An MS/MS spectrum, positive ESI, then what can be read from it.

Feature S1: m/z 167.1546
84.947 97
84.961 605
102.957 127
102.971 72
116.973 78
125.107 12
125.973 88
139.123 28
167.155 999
Best ion formula, uncertain: C10H19N2+. The call may need more than this one scan. tR 8.5 min.

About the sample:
Source: Solanum melongena
MS platform: Q Exactive
Preparation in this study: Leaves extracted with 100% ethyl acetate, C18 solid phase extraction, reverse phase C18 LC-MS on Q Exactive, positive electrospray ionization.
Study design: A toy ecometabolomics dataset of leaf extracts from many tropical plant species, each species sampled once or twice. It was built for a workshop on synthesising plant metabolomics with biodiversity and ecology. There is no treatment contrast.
Extract: ethyl acetate (100%)
Material: leaves
Method: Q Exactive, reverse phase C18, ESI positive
Data set: sdiv ecometabolomics toydataset
Keywords: ecometabolomics
Accession: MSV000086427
